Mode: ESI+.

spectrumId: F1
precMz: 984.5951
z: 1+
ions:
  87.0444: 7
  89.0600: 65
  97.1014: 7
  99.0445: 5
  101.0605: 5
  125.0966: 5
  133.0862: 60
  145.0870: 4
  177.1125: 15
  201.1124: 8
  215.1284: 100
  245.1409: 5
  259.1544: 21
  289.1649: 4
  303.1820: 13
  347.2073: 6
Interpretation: Small ions: 97.1014 C7H13+, 89.0600 C4H9O2+, 87.0444 C4H7O2+. Often a marker: 89.0600 (polyethylene glycol unit); isomers are possible. Elutes at 415 s.

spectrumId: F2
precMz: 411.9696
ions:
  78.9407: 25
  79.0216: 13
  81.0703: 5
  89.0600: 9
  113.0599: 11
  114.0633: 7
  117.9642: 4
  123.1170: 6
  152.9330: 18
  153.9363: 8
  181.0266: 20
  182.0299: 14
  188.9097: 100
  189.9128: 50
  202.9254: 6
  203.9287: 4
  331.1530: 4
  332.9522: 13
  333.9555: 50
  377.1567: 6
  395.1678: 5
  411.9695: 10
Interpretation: Small ions: 123.1170 C9H15+, 113.0599 C6H9O2+, 89.0600 C4H9O2+. Elutes at 419 s.

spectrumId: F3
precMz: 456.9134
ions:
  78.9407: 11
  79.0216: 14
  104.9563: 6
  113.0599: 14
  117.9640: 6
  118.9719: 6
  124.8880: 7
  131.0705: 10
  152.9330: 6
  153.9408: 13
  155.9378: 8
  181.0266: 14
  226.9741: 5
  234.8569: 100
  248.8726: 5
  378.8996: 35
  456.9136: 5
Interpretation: Likely inorganic or metal-containing ion. Elutes at 427 s.

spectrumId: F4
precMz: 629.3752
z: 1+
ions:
  83.0859: 7  # C6H11+
  89.0599: 16  # C4H9O2+
  111.0806: 5  # C7H11O+
  133.0862: 10
  183.1018: 5  # C10H15O3+
  201.1124: 6  # C10H17O4+
  215.1284: 100  # C11H19O4+
  242.1756: 19
Interpretation: Tentative composition C29H57O14+. Elutes at 447 s.

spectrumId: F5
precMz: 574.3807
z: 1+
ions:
  89.0600: 13  # C4H9O2+
  104.1072: 9
  122.0966: 15
  133.0861: 8
  143.1070: 100  # C8H15O2+
  182.1180: 20  # C10H16NO2+
  184.0737: 12  # C9H12O4+•
Interpretation: Tentatively CCCCCC(=O)OCCOCCOCCOCCOCCOCCOCCOCCOCCOCCO (C26H52O12, [M+NH4]+). Likely class: Fatty Acyls. Elutes at 466 s.
Ranked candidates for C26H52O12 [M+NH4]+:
CCCCCC(=O)OCCOCCOCCOCCOCCOCCOCCOCCOCCOCCO, p=70%
none of these, p=30%

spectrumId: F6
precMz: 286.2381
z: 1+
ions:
  82.0655: 1  # C5H8N+
  86.0603: 1  # C4H8NO+
  87.0682: 1
  88.0759: 4  # C4H10NO+
  100.0757: 1  # C5H10NO+
  109.1015: 1  # C8H13+
  112.0759: 9  # C6H10NO+
  119.0857: 1  # C9H11+
  123.0805: 1  # C8H11O+
  143.0947: 2
  156.1748: 1  # C10H22N+
  158.0816: 1  # C7H12NO3+
  158.1907: 4  # C10H24N+
  174.1861: 1  # C10H24NO+
  185.1779: 1
  199.1935: 2
  200.2014: 8  # C12H26NO+
  219.1023: 1
  228.1963: 3  # C13H26NO2+
  233.1542: 1
  240.1965: 15  # C14H26NO2+
  251.1649: 3
  269.1757: 1
  271.2148: 17
  286.2386: 100  # C16H32NO3+ precursor
Interpretation: Tentative composition C16H32NO3+. Elutes at 466 s.

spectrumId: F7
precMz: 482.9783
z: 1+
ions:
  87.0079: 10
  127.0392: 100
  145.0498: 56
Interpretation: Small ions: 145.0498 C6H9O4+, 127.0392 C6H7O3+, 87.0079 C3H3O3+. Elutes at 477 s.

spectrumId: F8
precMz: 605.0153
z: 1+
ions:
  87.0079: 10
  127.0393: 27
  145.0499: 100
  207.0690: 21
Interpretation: Small ions: 145.0499 C6H9O4+, 127.0393 C6H7O3+, 87.0079 C3H3O3+. Elutes at 483 s.

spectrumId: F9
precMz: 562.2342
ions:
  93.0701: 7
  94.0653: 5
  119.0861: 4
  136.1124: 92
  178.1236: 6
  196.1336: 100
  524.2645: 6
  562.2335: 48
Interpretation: Small ions: 136.1124 C9H14N+, 93.0701 C7H9+. Elutes at 502 s.

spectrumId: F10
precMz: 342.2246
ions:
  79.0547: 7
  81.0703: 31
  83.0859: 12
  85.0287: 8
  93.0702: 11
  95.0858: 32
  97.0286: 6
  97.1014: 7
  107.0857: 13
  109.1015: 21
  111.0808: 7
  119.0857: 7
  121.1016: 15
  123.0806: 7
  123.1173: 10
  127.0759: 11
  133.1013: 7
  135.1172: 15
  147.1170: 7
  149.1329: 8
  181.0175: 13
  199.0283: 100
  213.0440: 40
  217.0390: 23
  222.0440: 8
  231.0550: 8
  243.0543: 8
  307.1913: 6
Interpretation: Small ions: 149.1329 C11H17+, 147.1170 C11H15+, 135.1172 C10H15+, 127.0759 C7H11O2+, 123.1173 C9H15+, 123.0806 C8H11O+, 121.1016 C9H13+, 119.0857 C9H11+, 111.0808 C7H11O+, 109.1015 C8H13+, 107.0857 C8H11+, 97.1014 C7H13+, 97.0286 C5H5O2+, 95.0858 C7H11+, 93.0702 C7H9+, 85.0287 C4H5O2+, 83.0859 C6H11+, 81.0703 C6H9+, 79.0547 C6H7+. Elutes at 517 s.

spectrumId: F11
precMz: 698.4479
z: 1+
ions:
  81.0703: 2  # C6H9+
  93.0701: 2  # C7H9+
  95.0493: 1  # C6H7O+
  95.0857: 3  # C7H11+
  107.0859: 2  # C8H11+
  109.1015: 2  # C8H13+
  110.0966: 2  # C7H12N+
  113.0962: 2  # C7H13O+
  119.0859: 2  # C9H11+
  121.1014: 2  # C9H13+
  133.1013: 2
  135.1169: 2  # C10H15+
  138.0917: 1  # C8H12NO+
  147.1171: 2  # C11H15+
  156.1021: 5  # C8H14NO2+
  184.0736: 3  # C9H12O4+•
  210.1851: 2  # C13H24NO+
  220.1700: 2  # C14H22NO+
  238.1808: 4  # C14H24NO2+
  294.2063: 2  # C17H28NO3+
  312.2173: 2  # C17H30NO4+
  426.3401: 2
  444.3488: 4  # C28H46NO3+
  462.3597: 2  # C28H48NO4+
  500.3734: 5  # C31H50NO4+
  518.3844: 10  # C31H52NO5+
  536.3953: 16  # C31H54NO6+
  698.4494: 100  # C37H64NO11+ precursor
Interpretation: Tentative composition C37H64NO11+. Elutes at 574 s.

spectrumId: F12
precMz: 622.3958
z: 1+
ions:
  181.0499: 9  # C9H9O4+
  184.0736: 13  # C9H12O4+•
  191.1071: 5  # C12H15O2+
  209.1176: 29  # C12H17O3+
  219.1026: 4  # C13H15O3+
  237.1126: 100  # C13H17O4+
  265.1803: 4  # C16H25O3+
  293.1752: 69  # C17H25O4+
Interpretation: Tentative composition C34H56NO9+. Elutes at 635 s.

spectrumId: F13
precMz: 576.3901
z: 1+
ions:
  95.0857: 4  # C7H11+
  181.0500: 10  # C9H9O4+
  191.1067: 6  # C12H15O2+
  209.1176: 29  # C12H17O3+
  219.1017: 4  # C13H15O3+
  237.1126: 100  # C13H17O4+
  265.1790: 6
  293.1753: 56  # C17H25O4+
  541.3563: 11
  576.3927: 19  # C33H54NO7+ precursor
Interpretation: C33H54NO7+; most likely C33H50O7 as [M+NH4]+. No structure assigned. Elutes at 668 s.

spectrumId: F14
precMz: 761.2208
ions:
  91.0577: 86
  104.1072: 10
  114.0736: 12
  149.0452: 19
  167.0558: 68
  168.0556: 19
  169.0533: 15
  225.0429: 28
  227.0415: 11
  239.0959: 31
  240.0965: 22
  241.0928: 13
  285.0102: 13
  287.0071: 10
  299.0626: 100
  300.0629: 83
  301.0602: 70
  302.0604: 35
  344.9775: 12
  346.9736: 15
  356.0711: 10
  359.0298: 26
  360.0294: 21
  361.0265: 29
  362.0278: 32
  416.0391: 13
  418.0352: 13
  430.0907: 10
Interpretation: Small ions: 168.0556 C10H6N3+, 104.1072 C5H14NO+. Elutes at 678 s.

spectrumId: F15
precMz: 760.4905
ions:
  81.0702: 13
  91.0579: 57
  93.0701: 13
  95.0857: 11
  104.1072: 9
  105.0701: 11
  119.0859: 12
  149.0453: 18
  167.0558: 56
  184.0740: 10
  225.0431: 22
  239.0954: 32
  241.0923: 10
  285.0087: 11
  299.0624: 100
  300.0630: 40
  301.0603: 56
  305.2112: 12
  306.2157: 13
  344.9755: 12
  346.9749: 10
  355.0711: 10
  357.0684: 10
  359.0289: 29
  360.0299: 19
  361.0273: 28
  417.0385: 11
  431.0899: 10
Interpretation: Likely siloxane background ion. Elutes at 681 s.

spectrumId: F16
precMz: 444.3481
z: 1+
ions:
  187.0759: 5  # C12H11O2+
  199.0753: 4  # C13H11O2+
  255.1751: 5  # C18H23O+
  283.1700: 30
  311.2377: 5  # C22H31O+
  339.2329: 40
  365.2849: 34  # C26H37O+
  395.2955: 100  # C27H39O2+
Interpretation: Tentative composition C28H46NO3+. Elutes at 720 s.

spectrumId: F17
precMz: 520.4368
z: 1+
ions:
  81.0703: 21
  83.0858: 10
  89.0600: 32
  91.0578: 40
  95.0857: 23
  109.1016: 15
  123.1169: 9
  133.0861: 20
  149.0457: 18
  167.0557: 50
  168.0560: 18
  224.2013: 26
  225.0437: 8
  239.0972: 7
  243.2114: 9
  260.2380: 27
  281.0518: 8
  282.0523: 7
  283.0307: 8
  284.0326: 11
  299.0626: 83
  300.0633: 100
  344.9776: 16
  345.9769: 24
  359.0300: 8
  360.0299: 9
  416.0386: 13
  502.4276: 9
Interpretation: Ion formula C32H58NO4+; adduct and structure open. A better scan would help confirm this. Much of the strong signal is not assigned to this ion. Elutes at 724 s.

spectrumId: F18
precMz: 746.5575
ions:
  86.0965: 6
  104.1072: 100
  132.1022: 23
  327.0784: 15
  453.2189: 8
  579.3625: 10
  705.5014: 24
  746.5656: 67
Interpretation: Formula candidates: C44H76NO8+, score 0.49. Small ions: 132.1022 C6H14NO2+, 104.1072 C5H14NO+, 86.0965 C5H12N+. Often a marker: 104.1072 (choline); isomers are possible. Elutes at 739 s.

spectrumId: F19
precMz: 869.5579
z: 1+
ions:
  165.1136: 6  # C8H13N4+
  459.2184: 12
  460.2240: 6
  461.2339: 8
  533.2559: 100  # C33H33N4O3+
  592.2699: 31  # C35H36N4O5+•
  593.2769: 93  # C35H37N4O5+
  869.5589: 56  # C55H73N4O5+ precursor
Interpretation: Tentative composition C55H73N4O5+. Elutes at 749 s.
Ranked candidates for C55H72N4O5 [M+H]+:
C=Cc1c(C)c2cc3nc(c4c5[nH]c(cc6nc(cc1[nH]2)C(C)=C6CC)c(C)c5C(=O)C4C(=O)OC)C(CCC(=O)OCC=C(C)CCC=C(C)CCCC(C)CCCC(C)C)C3C (in silico), p=13%
none of these, p=87%

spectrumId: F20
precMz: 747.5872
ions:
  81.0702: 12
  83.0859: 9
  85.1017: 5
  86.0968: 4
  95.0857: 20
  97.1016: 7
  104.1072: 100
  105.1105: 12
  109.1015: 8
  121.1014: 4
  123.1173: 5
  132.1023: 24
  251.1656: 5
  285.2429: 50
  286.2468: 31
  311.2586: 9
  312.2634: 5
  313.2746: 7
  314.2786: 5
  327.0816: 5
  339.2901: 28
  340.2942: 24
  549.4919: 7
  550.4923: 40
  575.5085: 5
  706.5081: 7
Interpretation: Small ions: 132.1023 C6H14NO2+, 123.1173 C9H15+, 109.1015 C8H13+, 104.1072 C5H14NO+, 97.1016 C7H13+, 95.0857 C7H11+, 85.1017 C6H13+, 83.0859 C6H11+, 81.0702 C6H9+. Often a marker: 104.1072 (choline); isomers are possible. Elutes at 784 s.

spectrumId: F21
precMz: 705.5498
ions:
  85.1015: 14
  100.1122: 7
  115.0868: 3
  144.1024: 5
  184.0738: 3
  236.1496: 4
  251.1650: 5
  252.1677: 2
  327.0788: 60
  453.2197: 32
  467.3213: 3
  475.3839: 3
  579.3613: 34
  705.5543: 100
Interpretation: Small ions: 144.1024 C7H14NO2+, 100.1122 C6H14N+, 85.1015 C6H13+. Elutes at 784 s.

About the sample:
Source given for the study: environmental samples
Mass spectrometer: Q Exactive
Run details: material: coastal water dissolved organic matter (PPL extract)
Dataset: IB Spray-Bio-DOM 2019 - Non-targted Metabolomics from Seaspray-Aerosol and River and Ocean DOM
